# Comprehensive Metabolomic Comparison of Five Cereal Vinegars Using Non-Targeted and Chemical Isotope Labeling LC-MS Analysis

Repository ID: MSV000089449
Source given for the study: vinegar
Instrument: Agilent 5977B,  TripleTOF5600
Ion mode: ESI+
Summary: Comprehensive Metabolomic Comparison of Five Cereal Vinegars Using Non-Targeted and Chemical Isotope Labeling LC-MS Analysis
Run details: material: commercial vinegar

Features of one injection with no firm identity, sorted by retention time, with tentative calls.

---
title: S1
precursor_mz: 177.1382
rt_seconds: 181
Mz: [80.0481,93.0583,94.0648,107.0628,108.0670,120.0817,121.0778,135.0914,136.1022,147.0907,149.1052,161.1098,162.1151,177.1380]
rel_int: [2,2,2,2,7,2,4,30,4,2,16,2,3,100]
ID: Ion formula probably C11H17N2+. The call may need more than this one scan.

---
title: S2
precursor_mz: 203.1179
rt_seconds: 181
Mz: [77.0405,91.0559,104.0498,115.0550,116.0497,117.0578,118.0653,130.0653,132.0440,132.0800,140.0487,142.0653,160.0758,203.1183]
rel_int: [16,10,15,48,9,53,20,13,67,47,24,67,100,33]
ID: Tentatively 2'-methylspiro[1H-indole-3,3'-pyrrolidine]-2-one, CC1NCCC12C(=O)Nc1ccccc12 or a related isomer (C12H14N2O, [M+H]+). Estimated probability 0.51.
Structure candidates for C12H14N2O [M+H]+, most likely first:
2'-methylspiro[1H-indole-3,3'-pyrrolidine]-2-one, CC1NCCC12C(=O)Nc1ccccc12 (0.38)
none of these (0.62)
Assigned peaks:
203.1183 precursor
160.0758 C10H10NO+
142.0653 C10H8N+
132.0440 C8H6NO+
130.0653 C9H8N+
118.0653 C8H8N+
117.0578 C8H7N+•
116.0497 C8H6N+
115.0550 C9H7+
104.0498 C7H6N+

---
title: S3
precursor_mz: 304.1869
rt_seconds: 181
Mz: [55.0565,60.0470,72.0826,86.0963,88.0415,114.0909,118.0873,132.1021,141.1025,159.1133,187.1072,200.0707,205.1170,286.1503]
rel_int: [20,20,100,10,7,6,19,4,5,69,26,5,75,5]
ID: Ion formula probably C13H26N3O5+. This scan alone may not settle the call.

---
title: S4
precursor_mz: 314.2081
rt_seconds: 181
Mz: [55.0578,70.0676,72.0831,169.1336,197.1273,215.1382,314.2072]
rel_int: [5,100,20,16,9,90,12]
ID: Ion formula probably C15H28N3O4+. This ion alone may not settle the call. Some main peaks are unassigned, so the spectrum may be mixed.

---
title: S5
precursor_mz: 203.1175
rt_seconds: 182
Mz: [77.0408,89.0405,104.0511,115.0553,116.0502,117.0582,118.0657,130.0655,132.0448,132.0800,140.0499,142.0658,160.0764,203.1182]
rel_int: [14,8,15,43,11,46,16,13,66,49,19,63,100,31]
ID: Tentatively 2'-methylspiro[1H-indole-3,3'-pyrrolidine]-2-one, CC1NCCC12C(=O)Nc1ccccc12 or a related isomer (C12H14N2O, [M+H]+). Estimated probability 0.51.
Structure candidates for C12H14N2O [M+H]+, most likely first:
2'-methylspiro[1H-indole-3,3'-pyrrolidine]-2-one, CC1NCCC12C(=O)Nc1ccccc12 (0.38)
none of these (0.62)
Assigned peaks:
203.1182 precursor
160.0764 C10H10NO+
142.0658 C10H8N+
140.0499 C10H6N+
132.0448 C8H6NO+
130.0655 C9H8N+
118.0657 C8H8N+
117.0582 C8H7N+•
116.0502 C8H6N+
115.0553 C9H7+

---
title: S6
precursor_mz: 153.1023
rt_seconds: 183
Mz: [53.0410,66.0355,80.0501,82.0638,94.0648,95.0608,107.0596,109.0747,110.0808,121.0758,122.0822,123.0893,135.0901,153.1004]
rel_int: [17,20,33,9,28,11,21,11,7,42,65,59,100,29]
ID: Ion formula probably C8H13N2O+. The call may need more than this one scan.

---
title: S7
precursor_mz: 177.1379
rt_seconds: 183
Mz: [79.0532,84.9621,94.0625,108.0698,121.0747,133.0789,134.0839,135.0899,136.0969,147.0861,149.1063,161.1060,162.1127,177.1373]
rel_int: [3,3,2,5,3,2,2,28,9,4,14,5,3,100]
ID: Losses from the precursor: C2H4 to 149.1063, C4H8 to 121.0747. Low-mass fragments fit 136.0969 C5H14NO3+.

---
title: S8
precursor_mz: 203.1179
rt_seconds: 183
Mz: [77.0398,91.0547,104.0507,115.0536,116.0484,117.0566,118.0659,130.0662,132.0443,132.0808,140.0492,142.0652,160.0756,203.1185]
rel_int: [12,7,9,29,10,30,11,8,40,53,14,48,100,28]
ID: Tentatively 2'-methylspiro[1H-indole-3,3'-pyrrolidine]-2-one, CC1NCCC12C(=O)Nc1ccccc12 or a related isomer (C12H14N2O, [M+H]+). Estimated probability 0.51.
Structure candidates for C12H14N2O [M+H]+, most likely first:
2'-methylspiro[1H-indole-3,3'-pyrrolidine]-2-one, CC1NCCC12C(=O)Nc1ccccc12 (0.38)
none of these (0.62)
Assigned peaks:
203.1185 precursor
160.0756 C10H10NO+
142.0652 C10H8N+
140.0492 C10H6N+
132.0808 C9H10N+
132.0443 C8H6NO+
130.0662 C9H8N+
118.0659 C8H8N+
117.0566 C8H7N+•
115.0536 C9H7+
104.0507 C7H6N+
91.0547 C7H7+
77.0398 C6H5+

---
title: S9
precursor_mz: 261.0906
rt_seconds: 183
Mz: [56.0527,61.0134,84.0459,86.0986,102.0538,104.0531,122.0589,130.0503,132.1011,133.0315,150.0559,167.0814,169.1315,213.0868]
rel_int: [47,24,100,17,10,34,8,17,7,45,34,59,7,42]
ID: Composition C10H17N2O4S+; not identified further. Likely class: Carboxylic acids and derivatives. This scan alone may not settle the call. Estimated probability 0.95.
Assigned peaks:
213.0868 C9H13N2O4+
167.0814 C8H11N2O2+
150.0559 C8H8NO2+
133.0315 C5H9O2S+
130.0503 C5H8NO3+
104.0531 C4H10NS+

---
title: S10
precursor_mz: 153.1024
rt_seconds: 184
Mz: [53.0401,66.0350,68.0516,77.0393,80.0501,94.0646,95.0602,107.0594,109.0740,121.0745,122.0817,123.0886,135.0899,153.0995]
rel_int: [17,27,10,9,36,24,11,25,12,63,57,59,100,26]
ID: Ion formula probably C8H13N2O+. The call may need more than this one scan.

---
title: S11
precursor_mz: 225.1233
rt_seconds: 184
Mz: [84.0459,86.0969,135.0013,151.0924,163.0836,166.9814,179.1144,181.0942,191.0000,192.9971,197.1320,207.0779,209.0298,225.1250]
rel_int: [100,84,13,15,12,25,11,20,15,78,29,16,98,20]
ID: Likely formula C11H16N2O3 ([M+H]+, ion C11H17N2O3+). Some main peaks are unassigned, so the spectrum may be mixed.

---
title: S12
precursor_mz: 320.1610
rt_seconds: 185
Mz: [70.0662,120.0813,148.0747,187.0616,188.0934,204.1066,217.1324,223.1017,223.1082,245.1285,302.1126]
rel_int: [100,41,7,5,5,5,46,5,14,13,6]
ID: Likely Pro-Phe-Gly, O=C(O)CNC(=O)C(Cc1ccccc1)NC(=O)C1CCCN1 or a close isomer (C16H21N3O4, [M+H]+). Likely class: Polypeptides. Estimated probability 0.75.
Structure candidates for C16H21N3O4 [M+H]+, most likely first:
Pro-Phe-Gly, O=C(O)CNC(=O)C(Cc1ccccc1)NC(=O)C1CCCN1 (0.75)
none of these (0.25)
Assigned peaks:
245.1285 C14H17N2O2+
223.1082 C11H15N2O3+
188.0934 C8H14NO4+
120.0813 C8H10N+
70.0662 C4H8N+

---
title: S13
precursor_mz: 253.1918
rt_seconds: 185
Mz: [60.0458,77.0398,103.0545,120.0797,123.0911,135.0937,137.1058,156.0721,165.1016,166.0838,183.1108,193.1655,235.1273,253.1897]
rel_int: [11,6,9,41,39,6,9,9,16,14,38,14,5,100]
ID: Low-mass fragments fit 103.0545 C8H7+, 77.0398 C6H5+.

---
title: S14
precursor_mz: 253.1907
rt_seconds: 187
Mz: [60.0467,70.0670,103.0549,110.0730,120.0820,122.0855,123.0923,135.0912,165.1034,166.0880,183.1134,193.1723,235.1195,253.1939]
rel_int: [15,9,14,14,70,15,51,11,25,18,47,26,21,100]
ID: Low-mass fragments fit 123.0923 C7H11N2+, 120.0820 C8H10N+. Commonly read as 120.0820 (phenylalanine immonium), though other structures fit. Tentative formulas, best first: C14H25N2O2+, score 0.38.

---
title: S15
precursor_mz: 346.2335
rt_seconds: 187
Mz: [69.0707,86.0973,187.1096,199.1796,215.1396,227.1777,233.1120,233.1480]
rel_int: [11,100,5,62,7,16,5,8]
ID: Likely formula C16H31N3O5 ([M+H]+, ion C16H32N3O5+). This scan alone may not settle the call. Estimated probability 0.92.
Assigned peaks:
215.1396 C10H19N2O3+
187.1096 C8H15N2O3+
86.0973 C5H12N+
69.0707 C5H9+

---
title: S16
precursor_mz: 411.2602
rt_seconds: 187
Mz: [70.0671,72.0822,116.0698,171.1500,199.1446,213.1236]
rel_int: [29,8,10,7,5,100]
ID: Likely CC(C)C(N)C(=O)NC(C(=O)N1CCCC1C(=O)N1CCCC1C(=O)O)C(C)C or a close isomer (C20H34N4O5, [M+H]+). Likely class: Polypeptides. Estimated probability 0.76.
Structure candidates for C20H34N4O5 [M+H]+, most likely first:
CC(C)C(N)C(=O)NC(C(=O)N1CCCC1C(=O)N1CCCC1C(=O)O)C(C)C (0.76)
none of these (0.24)
Assigned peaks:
213.1236 C10H17N2O3+
199.1446 C10H19N2O2+
171.1500 C9H19N2O+

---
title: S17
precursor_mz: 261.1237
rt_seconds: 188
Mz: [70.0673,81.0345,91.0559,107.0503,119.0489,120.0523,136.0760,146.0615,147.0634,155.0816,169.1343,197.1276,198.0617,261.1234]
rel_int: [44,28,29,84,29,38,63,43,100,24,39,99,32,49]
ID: Composition C14H17N2O3+; not identified further.

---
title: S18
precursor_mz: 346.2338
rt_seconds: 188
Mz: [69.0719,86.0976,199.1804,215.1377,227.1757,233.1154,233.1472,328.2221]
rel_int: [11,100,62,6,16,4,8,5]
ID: Tentatively Leu-Leu-Thr, CC(C)CC(N)C(=O)NC(CC(C)C)C(=O)NC(C(=O)O)C(C)O or a related isomer (C16H31N3O5, [M+H]+). Likely class: Polypeptides. Estimated probability 0.50.
Assigned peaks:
328.2221 C16H30N3O4+
233.1154 C9H17N2O5+
227.1757 C12H23N2O2+
199.1804 C11H23N2O+
86.0976 C5H12N+

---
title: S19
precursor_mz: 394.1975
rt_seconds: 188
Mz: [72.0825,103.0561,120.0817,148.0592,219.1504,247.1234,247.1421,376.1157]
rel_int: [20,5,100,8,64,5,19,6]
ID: Likely formula C19H27N3O6 ([M+H]+, ion C19H28N3O6+). Estimated probability 0.95.
Structure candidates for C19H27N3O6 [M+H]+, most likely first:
Phe-Val-Glu, CC(C)C(NC(=O)C(N)Cc1ccccc1)C(=O)NC(CCC(=O)O)C(=O)O (0.23)
Val-Phe-Glu, CC(C)C(N)C(=O)NC(Cc1ccccc1)C(=O)NC(CCC(=O)O)C(=O)O (0.05)
none of these (0.72)
Assigned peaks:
247.1234 C17H15N2+
219.1504 C13H19N2O+
120.0817 C8H10N+

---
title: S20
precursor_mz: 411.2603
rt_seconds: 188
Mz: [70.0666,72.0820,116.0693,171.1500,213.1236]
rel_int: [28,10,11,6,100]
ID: Likely CC(C)C(N)C(=O)NC(C(=O)N1CCCC1C(=O)N1CCCC1C(=O)O)C(C)C or a close isomer (C20H34N4O5, [M+H]+). Likely class: Polypeptides. Estimated probability 0.76.
Structure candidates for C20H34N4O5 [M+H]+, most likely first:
CC(C)C(N)C(=O)NC(C(=O)N1CCCC1C(=O)N1CCCC1C(=O)O)C(C)C (0.76)
none of these (0.24)
Assigned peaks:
213.1236 C10H17N2O3+
171.1500 C9H19N2O+
72.0820 C4H10N+

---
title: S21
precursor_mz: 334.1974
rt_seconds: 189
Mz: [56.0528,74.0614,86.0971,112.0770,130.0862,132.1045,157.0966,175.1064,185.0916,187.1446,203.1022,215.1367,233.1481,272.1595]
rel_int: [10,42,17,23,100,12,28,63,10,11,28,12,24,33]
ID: Tentatively Thr-Thr-Leu, CC(C)CC(NC(=O)C(NC(=O)C(N)C(C)O)C(C)O)C(=O)O or a related isomer (C14H27N3O6, [M+H]+). Likely class: Polypeptides. Estimated probability 0.51.
Structure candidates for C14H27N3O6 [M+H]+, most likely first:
Thr-Thr-Leu, CC(C)CC(NC(=O)C(NC(=O)C(N)C(C)O)C(C)O)C(=O)O (0.15)
Thr-Thr-Ile, CCC(C)C(NC(=O)C(NC(=O)C(N)C(C)O)C(C)O)C(=O)O (0.11)
none of these (0.74)
Assigned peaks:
272.1595 C12H22N3O4+
203.1022 C8H15N2O4+
187.1446 C9H19N2O2+
185.0916 C8H13N2O3+
157.0966 C7H13N2O2+
130.0862 C6H12NO2+
112.0770 C6H10NO+
86.0971 C5H12N+

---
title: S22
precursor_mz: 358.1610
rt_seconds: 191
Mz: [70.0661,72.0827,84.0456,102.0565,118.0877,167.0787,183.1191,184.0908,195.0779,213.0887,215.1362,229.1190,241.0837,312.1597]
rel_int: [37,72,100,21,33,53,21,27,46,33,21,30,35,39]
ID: Ion formula probably C15H24N3O7+. This scan alone may not settle the call. Estimated probability 0.90.
Assigned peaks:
241.0837 C10H13N2O5+
229.1190 C10H17N2O4+
213.0887 C9H13N2O4+
195.0779 C9H11N2O3+
118.0877 C5H12NO2+
84.0456 C4H6NO+
70.0661 C4H8N+

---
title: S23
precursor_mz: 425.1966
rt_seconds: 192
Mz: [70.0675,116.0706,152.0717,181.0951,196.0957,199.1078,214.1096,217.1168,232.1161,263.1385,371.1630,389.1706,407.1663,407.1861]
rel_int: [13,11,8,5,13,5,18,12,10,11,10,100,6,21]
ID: Losses from the precursor: H2O to 407.1861. Low-mass fragments fit 152.0717 C8H10NO2+, 116.0706 C5H10NO2+.

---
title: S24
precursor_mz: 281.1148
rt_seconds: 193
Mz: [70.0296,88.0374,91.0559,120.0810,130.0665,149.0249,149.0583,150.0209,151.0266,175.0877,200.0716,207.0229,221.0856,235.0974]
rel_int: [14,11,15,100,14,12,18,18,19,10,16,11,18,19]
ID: Tentatively Asp-Phe, NC(CC(=O)O)C(=O)NC(Cc1ccccc1)C(=O)O or a related isomer (C13H16N2O5, [M+H]+). Estimated probability 0.62.
Structure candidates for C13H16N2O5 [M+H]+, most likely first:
Asp-Phe, NC(CC(=O)O)C(=O)NC(Cc1ccccc1)C(=O)O (0.62)
H-phe-asp-oh, NC(Cc1ccccc1)C(=O)NC(CC(=O)O)C(=O)O (0.14)
none of these (0.24)
Assigned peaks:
200.0716 C12H10NO2+
175.0877 C10H11N2O+
151.0266 C7H5NO3+•
149.0249 C8H5O3+
130.0665 C9H8N+
120.0810 C8H10N+
70.0296 C3H4NO+

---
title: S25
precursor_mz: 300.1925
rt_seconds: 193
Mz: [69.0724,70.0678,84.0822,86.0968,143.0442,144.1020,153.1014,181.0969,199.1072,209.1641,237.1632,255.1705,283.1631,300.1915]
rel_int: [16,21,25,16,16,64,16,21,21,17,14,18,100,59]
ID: Likely formula C14H25N3O4 ([M+H]+, ion C14H26N3O4+).

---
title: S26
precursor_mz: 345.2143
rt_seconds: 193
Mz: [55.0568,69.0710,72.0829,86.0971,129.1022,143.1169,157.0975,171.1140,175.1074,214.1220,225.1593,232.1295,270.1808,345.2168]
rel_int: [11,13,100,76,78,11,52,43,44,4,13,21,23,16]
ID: Likely formula C15H28N4O5 ([M+H]+, ion C15H29N4O5+). Likely class: Polypeptides. Estimated probability 0.96.
Structure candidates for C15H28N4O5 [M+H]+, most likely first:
CCC(C)C(NC(=O)CN)C(=O)NC(C(=O)NCC(=O)O)C(C)C (in silico) (0.07)
CCC(C)C(N)C(=O)NCC(=O)NC(C(=O)NCC(=O)O)C(C)C (in silico) (0.06)
none of these (0.87)
Assigned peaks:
345.2168 precursor
270.1808 C13H24N3O3+
232.1295 C9H18N3O4+
225.1593 C12H21N2O2+
175.1074 C7H15N2O3+
171.1140 C8H15N2O2+
157.0975 C7H13N2O2+
129.1022 C6H13N2O+
86.0971 C5H12N+
69.0710 C5H9+

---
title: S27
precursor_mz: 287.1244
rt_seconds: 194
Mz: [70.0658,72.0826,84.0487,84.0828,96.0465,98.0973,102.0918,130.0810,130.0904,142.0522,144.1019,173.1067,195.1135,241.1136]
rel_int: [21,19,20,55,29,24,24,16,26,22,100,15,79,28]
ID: Low-mass fragments fit 98.0973 C6H12N+, 70.0658 C4H8N+. Commonly read as 70.0658 (proline immonium), though other structures fit.

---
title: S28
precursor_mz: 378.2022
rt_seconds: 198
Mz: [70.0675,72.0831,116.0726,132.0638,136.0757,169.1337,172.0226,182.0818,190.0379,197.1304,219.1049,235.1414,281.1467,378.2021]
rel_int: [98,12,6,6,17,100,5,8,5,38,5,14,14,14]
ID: Tentatively Pro-Val-Tyr, CC(C)C(NC(=O)C1CCCN1)C(=O)NC(Cc1ccc(O)cc1)C(=O)O or a related isomer (C19H27N3O5, [M+H]+). Estimated probability 0.65.
Structure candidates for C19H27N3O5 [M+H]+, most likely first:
Pro-Val-Tyr, CC(C)C(NC(=O)C1CCCN1)C(=O)NC(Cc1ccc(O)cc1)C(=O)O (0.65)
none of these (0.35)
Assigned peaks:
378.2021 precursor
197.1304 C10H17N2O2+
182.0818 C9H12NO3+
169.1337 C9H17N2O+
136.0757 C8H10NO+

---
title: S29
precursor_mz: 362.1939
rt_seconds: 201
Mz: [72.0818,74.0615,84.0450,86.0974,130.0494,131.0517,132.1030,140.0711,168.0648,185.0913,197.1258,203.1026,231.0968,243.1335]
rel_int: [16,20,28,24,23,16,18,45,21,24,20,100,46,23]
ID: Tentatively Thr-Glu-Ile, CCC(C)C(NC(=O)C(CCC(=O)O)NC(=O)C(N)C(C)O)C(=O)O or a related isomer (C15H27N3O7, [M+H]+). Likely class: Polypeptides. Estimated probability 0.51.
Structure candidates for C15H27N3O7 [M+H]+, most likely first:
Thr-Glu-Leu, CC(C)CC(NC(=O)C(CCC(=O)O)NC(=O)C(N)C(C)O)C(=O)O (0.25)
Thr-Glu-Ile, CCC(C)C(NC(=O)C(CCC(=O)O)NC(=O)C(N)C(C)O)C(=O)O (0.09)
none of these (0.66)
Assigned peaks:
243.1335 C11H19N2O4+
231.0968 C9H15N2O5+
203.1026 C8H15N2O4+
185.0913 C8H13N2O3+
140.0711 C7H10NO2+
132.1030 C6H14NO2+
130.0494 C5H8NO3+
86.0974 C5H12N+
84.0450 C4H6NO+
72.0818 C4H10N+
